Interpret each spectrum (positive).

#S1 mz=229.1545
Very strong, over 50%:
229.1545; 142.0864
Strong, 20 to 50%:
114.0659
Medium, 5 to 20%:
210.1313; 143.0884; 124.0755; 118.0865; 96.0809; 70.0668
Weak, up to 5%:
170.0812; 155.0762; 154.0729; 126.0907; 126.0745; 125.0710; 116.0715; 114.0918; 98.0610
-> Tentatively Tmap, CC(C(=O)N1CCCC1C(=O)[O-])[N+](C)(C)C (C11H21N2O3, [M]+). This scan alone may not settle the call. Elutes at 22 s.
Chance of each structure for C11H20N2O3 [M]+: Tmap, CC(C(=O)N1CCCC1C(=O)[O-])[N+](C)(C)C 63%; something else 37%

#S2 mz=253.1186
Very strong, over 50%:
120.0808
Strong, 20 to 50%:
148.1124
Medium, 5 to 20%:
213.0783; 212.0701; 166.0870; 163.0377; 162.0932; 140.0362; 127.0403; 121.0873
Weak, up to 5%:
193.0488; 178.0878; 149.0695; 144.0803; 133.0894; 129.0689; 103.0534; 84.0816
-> Tentatively Ser-phe, NC(CO)C(=O)NC(Cc1ccccc1)C(=O)O or a related isomer (C12H16N2O4, [M+H]+). Class: Carboxylic acids and derivatives. This scan alone may not settle the call. Elutes at 51 s.
Chance of each structure for C12H16N2O4 [M+H]+: Ser-phe, NC(CO)C(=O)NC(Cc1ccccc1)C(=O)O 32%; H-Phe-Ser-OH, NC(Cc1ccccc1)C(=O)NC(CO)C(=O)O 3%; something else 65%

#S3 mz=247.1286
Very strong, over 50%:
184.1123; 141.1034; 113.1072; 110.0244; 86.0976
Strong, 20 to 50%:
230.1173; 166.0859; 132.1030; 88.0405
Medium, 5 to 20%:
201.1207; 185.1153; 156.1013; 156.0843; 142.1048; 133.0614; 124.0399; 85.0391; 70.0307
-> Ion formula C10H19N2O5+; adduct and structure open. This scan alone may not settle the call. Elutes at 43 s.

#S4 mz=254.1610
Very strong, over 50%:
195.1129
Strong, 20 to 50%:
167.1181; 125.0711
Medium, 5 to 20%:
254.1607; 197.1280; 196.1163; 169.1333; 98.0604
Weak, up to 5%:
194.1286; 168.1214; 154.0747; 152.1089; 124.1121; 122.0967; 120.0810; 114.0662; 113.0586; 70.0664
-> Tentatively Verpacamide A, NC(N)=NCCCC1NC(=O)C2CCCN2C1=O or a related isomer (C11H19N5O2, [M+H]+). Elutes at 28 s.
Chance of each structure for C11H19N5O2 [M+H]+: Verpacamide A, NC(N)=NCCCC1NC(=O)C2CCCN2C1=O 68%; something else 32%

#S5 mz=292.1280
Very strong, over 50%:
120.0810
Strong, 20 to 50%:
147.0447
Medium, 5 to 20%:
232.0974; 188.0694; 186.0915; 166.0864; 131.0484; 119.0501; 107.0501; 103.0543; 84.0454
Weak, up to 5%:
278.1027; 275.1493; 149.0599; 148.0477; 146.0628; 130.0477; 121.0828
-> Tentative composition C14H18N3O4+. This scan alone may not settle the call. Elutes at 94 s.
Chance of each structure for C14H17N3O4 [M+H]+: NC(CO)C(=O)NC(Cc1c[nH]c2ccccc12)C(=O)O 27%; something else 73%

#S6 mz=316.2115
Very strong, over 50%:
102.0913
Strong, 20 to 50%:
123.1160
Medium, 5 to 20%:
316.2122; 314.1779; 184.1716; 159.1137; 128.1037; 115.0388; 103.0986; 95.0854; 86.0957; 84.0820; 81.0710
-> Ion C16H30NO5+, likely [M+H]+ of C16H29NO5; structure open. This scan alone may not settle the call. Elutes at 162 s.
Chance of each structure for C16H29NO5 [M+H]+: COC(=O)CCC(=O)OCCN1C(C)(C)CC(O)CC1(C)C 15%; COC(=O)CCC(=O)OC1CC(C)(C)N(CCO)C(C)(C)C1 (in silico) 4%; something else 81%

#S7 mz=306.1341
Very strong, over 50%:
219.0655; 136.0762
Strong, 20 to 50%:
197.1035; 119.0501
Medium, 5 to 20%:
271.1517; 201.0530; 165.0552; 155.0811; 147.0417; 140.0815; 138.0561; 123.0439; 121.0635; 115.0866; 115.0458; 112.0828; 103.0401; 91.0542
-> Ion C16H20NO5+, likely [M+H]+ of C16H19NO5; structure open. Elutes at 74 s.
Chance of each structure: O=C(O)CCCCCC(=O)NC(Cc1ccc(O)cc1)C(=O)O as [M+H-H2O]+ (in silico) 9%; O=C(COC1CC=CC1)NC(Cc1ccc(O)cc1)C(=O)O as [M+H]+ 3%; something else 88%

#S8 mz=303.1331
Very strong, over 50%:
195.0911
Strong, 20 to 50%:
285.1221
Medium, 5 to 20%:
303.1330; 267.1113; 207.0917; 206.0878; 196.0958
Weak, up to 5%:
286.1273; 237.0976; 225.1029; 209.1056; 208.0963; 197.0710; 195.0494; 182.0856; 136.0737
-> Losses from the precursor: H2O to 285.1221. Tentative composition C16H19N2O4+. Another ion of the same compound would help confirm this. Elutes at 150 s.

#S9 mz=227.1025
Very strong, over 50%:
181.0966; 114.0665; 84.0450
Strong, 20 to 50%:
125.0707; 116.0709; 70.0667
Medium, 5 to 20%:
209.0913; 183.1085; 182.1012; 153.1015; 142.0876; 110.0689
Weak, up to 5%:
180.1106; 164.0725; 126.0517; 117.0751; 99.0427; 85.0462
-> Losses from the precursor: H2O to 209.0913, CH2O2 to 181.0966, C2H2O3 to 153.1015. Ion C10H15N2O4+, likely [M+H]+ of C10H14N2O4; structure open. This scan alone may not settle the call. Elutes at 36 s.
Chance of each structure for C10H14N2O4 [M+H]+: Cyclo(Pro-Glu), O=C(O)CCC1NC(=O)C2CCCN2C1=O 48%; CC(C(=O)O)N1CC(=O)N2CCCC2C1=O 4%; something else 48%

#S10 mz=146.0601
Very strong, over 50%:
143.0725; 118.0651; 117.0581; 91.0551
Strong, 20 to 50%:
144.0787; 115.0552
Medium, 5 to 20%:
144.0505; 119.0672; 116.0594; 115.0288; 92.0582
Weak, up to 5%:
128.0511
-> Losses from the precursor: CO to 118.0651. Ion formula C9H8NO+; adduct and structure open. This scan alone may not settle the call. Elutes at 57 s.

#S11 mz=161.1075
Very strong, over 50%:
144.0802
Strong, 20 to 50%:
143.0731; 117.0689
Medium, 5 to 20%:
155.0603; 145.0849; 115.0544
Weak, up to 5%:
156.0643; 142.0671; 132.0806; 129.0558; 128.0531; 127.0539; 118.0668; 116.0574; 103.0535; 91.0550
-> Losses from the precursor: NH3 to 144.0802. [M+H]+ of C10H12N2, probably Tryptamine, NCCc1c[nH]c2ccccc12. Elutes at 77 s.
Chance of each structure for C10H12N2 [M+H]+: Tryptamine, NCCc1c[nH]c2ccccc12 83%; something else 17%

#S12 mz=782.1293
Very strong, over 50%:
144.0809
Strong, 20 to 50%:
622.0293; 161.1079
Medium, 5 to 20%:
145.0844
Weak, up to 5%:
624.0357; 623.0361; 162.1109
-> Low-mass fragments fit 161.1079 C10H13N2+, 144.0809 C10H10N+. Elutes at 77 s.

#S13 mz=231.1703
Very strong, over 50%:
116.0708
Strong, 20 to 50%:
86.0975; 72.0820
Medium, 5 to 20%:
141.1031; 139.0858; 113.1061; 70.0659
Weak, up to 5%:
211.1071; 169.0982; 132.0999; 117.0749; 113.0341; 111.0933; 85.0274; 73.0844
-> Ion C11H23N2O3+, likely [M+H]+ of C11H22N2O3; structure open. This scan alone may not settle the call. Elutes at 75 s.

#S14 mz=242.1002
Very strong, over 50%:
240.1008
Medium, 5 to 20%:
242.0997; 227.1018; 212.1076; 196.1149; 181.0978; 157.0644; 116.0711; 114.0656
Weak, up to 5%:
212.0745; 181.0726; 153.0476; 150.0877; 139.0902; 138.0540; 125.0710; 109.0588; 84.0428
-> Tentative composition C9H17NNaO5+. Another ion of the same compound would help confirm this. Much of the strong signal is not assigned to this ion. Elutes at 38 s.

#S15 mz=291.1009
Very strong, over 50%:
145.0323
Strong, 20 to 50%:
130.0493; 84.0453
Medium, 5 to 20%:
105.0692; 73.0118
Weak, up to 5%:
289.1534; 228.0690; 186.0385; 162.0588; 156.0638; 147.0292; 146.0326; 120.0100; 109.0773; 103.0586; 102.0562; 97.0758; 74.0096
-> [M+H]+ of C11H18N2O5S, probably Glutamyl-S-allylcysteine, C=CCSCC(NC(=O)CCC(N)C(=O)O)C(=O)O. Class: Carboxylic acids and derivatives. Elutes at 47 s.
Chance of each structure for C11H18N2O5S [M+H]+: Glutamyl-S-allylcysteine, C=CCSCC(NC(=O)CCC(N)C(=O)O)C(=O)O 82%; something else 18%

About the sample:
Source given for the study: food metagenome
Acquired on: maXis
Method: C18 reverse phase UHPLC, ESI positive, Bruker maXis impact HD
Project: GFOP - Food - Beverage - Data set 1
Accession: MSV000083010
